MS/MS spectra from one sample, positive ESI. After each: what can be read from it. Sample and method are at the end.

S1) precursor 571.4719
very strong: 411.3610 [C29H47O+]. strong: 412.3634 413.3662. medium: 569.4373 91.0527 [C7H7+] 157.0999 [C12H13+] 411.4463 93.0710 [C7H9+] 295.2223 [C18H31O3+] 359.3121 [C21H43O4+] 107.0492 [C7H7O+] 337.0994 273.2208 [C19H29O+] 142.0764 163.1478 [C12H19+] 175.1425 195.1353 [C12H19O2+] 227.1317 239.1705 257.1927 303.1269 129.1268 [C8H17O+] 165.1565 182.1281 327.1987 365.1369 149.1338 282.1091 100.0522 115.0619 123.0791 [C8H11O+] 205.0956 281.1582 341.8104 129.0726 135.1137.
Assignment: Ion formula probably C37H63O4+. Retention time: 572 s.

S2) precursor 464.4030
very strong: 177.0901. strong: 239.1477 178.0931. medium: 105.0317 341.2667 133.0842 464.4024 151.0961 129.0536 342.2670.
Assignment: Ion formula probably C26H55O6+. The selected precursor is its M+1 isotope peak. Retention time: 482 s.

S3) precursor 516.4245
very strong: 481.3873 [C29H53O5+] 313.2705 [C19H37O3+] 177.0900 [C11H13O2+] 243.1564 [C13H23O4+]. strong: 123.1137 479.3685 482.3915 377.1968. medium: 178.0947 255.1336 264.1998 217.1415 [C11H21O4+] 484.3989 [C28H54NO5+] 105.0315 [C7H5O+] 160.1185 232.1840 241.1355 210.1169 355.2530 483.4070 173.1535 [C10H21O2+] 193.1316 251.1763 [C19H23+] 183.1381 [C11H19O2+] 191.1116 269.7253 378.1957 91.0507 342.3027 513.3212 117.0924 136.0882 171.1059 289.2358 [C16H33O4+] 251.0597 163.1465 [C12H19+].
Assignment: Ion formula probably C29H58NO6+. Retention time: 502 s.

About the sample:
Organism or sample type: Homo sapiens
Instrument: maXis
This injection: material: skin swab
Title: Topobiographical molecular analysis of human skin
